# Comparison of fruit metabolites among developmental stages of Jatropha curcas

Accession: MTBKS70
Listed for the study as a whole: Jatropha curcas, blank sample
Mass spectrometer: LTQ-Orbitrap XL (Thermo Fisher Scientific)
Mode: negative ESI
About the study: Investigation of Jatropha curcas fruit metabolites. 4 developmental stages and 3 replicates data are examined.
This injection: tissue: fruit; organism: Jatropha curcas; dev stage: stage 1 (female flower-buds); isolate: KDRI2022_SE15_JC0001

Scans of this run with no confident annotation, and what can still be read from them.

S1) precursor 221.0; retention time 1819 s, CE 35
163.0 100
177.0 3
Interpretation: The ion is C8H5Cl2O3-. The selected precursor is its M+2 isotope peak.

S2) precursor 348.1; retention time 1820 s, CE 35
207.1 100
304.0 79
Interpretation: Best ion formula, uncertain: C16H18N3O4S-. A better scan would help confirm this.

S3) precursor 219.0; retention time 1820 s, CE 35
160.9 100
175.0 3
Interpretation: The ion is C8H5Cl2O3-. A better scan would help confirm this.

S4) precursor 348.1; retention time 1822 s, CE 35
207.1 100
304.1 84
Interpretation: Tentatively Ampicillin, CC1(C)SC2C(NC(=O)C(N)c3ccccc3)C(=O)N2C1C(=O)O or a related isomer (C16H19N3O4S, [M-H]-). A better scan would help confirm this.
Chance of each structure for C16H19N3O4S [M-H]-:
- Ampicillin, CC1(C)SC2C(NC(=O)C(N)c3ccccc3)C(=O)N2C1C(=O)O (0.68)
- Penicillin T, CC1(C)SC2C(NC(=O)Cc3ccc(N)cc3)C(=O)N2C1C(=O)O (0.03)
- something else (0.29)

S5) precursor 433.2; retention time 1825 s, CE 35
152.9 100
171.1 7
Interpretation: Best ion formula, uncertain: C21H38O7P-. A better scan would help confirm this.

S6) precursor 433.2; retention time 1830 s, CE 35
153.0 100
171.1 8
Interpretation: Best ion formula, uncertain: C21H38O7P-. A better scan would help confirm this.

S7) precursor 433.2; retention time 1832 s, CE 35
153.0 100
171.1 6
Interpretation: Tentatively the lipid LPA 18:2 (C21H39O7P, [M-H]-). A better scan would help confirm this.

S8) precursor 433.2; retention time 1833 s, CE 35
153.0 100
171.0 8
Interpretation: Best ion formula, uncertain: C21H38O7P-. A better scan would help confirm this.

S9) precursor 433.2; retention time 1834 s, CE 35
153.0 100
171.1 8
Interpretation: Best ion formula, uncertain: C21H38O7P-. A better scan would help confirm this.

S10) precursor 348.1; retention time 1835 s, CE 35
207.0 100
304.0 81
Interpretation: Best ion formula, uncertain: C16H18N3O4S-. A better scan would help confirm this.

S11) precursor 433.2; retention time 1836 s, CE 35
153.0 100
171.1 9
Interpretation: Best ion formula, uncertain: C21H38O7P-. A better scan would help confirm this.

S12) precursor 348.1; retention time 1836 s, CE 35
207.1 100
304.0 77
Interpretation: Tentatively Ampicillin, CC1(C)SC2C(NC(=O)C(N)c3ccccc3)C(=O)N2C1C(=O)O or a related isomer (C16H19N3O4S, [M-H]-). A better scan would help confirm this.
Chance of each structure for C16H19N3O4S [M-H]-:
- Ampicillin, CC1(C)SC2C(NC(=O)C(N)c3ccccc3)C(=O)N2C1C(=O)O (0.68)
- Penicillin T, CC1(C)SC2C(NC(=O)Cc3ccc(N)cc3)C(=O)N2C1C(=O)O (0.03)
- something else (0.29)

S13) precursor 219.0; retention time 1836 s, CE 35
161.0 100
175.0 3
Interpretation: Best ion formula, uncertain: C8H5Cl2O3-.

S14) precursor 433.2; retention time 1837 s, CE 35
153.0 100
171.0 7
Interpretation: Best ion formula, uncertain: C21H38O7P-. A better scan would help confirm this.

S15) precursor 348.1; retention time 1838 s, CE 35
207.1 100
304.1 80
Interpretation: Tentatively Ampicillin, CC1(C)SC2C(NC(=O)C(N)c3ccccc3)C(=O)N2C1C(=O)O or a related isomer (C16H19N3O4S, [M-H]-). A better scan would help confirm this.
Chance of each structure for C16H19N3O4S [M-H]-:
- Ampicillin, CC1(C)SC2C(NC(=O)C(N)c3ccccc3)C(=O)N2C1C(=O)O (0.68)
- Penicillin T, CC1(C)SC2C(NC(=O)Cc3ccc(N)cc3)C(=O)N2C1C(=O)O (0.03)
- something else (0.29)

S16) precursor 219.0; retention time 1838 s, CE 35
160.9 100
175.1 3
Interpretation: Best ion formula, uncertain: C8H5Cl2O3-.

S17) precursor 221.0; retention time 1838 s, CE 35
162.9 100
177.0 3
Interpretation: The ion is C8H5Cl2O3-. The selected precursor is its M+2 isotope peak.

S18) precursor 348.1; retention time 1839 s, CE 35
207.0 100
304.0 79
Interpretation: Tentatively Ampicillin, CC1(C)SC2C(NC(=O)C(N)c3ccccc3)C(=O)N2C1C(=O)O or a related isomer (C16H19N3O4S, [M-H]-). A better scan would help confirm this.
Chance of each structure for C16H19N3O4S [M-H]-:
- Ampicillin, CC1(C)SC2C(NC(=O)C(N)c3ccccc3)C(=O)N2C1C(=O)O (0.68)
- Penicillin T, CC1(C)SC2C(NC(=O)Cc3ccc(N)cc3)C(=O)N2C1C(=O)O (0.03)
- something else (0.29)

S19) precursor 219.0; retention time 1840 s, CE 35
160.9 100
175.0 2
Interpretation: The ion is C8H5Cl2O3-. A better scan would help confirm this.

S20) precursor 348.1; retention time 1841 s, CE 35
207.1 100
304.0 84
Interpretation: Tentatively Ampicillin, CC1(C)SC2C(NC(=O)C(N)c3ccccc3)C(=O)N2C1C(=O)O or a related isomer (C16H19N3O4S, [M-H]-). A better scan would help confirm this.
Chance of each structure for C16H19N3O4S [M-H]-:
- Ampicillin, CC1(C)SC2C(NC(=O)C(N)c3ccccc3)C(=O)N2C1C(=O)O (0.68)
- Penicillin T, CC1(C)SC2C(NC(=O)Cc3ccc(N)cc3)C(=O)N2C1C(=O)O (0.03)
- something else (0.29)

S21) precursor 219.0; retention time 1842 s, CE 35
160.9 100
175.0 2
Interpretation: The ion is C8H5Cl2O3-. A better scan would help confirm this.

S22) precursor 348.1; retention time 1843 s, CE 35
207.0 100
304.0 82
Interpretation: Tentatively Ampicillin, CC1(C)SC2C(NC(=O)C(N)c3ccccc3)C(=O)N2C1C(=O)O or a related isomer (C16H19N3O4S, [M-H]-). A better scan would help confirm this.
Chance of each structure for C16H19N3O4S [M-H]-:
- Ampicillin, CC1(C)SC2C(NC(=O)C(N)c3ccccc3)C(=O)N2C1C(=O)O (0.68)
- Penicillin T, CC1(C)SC2C(NC(=O)Cc3ccc(N)cc3)C(=O)N2C1C(=O)O (0.03)
- something else (0.29)

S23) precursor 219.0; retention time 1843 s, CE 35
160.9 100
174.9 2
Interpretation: The ion is C8H5Cl2O3-. A better scan would help confirm this.

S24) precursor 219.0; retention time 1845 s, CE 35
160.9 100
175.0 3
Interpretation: Likely formula C8H6Cl2O3 ([M-H]-, ion C8H5Cl2O3-).

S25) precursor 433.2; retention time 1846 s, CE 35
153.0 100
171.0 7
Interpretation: Best ion formula, uncertain: C21H38O7P-. A better scan would help confirm this.
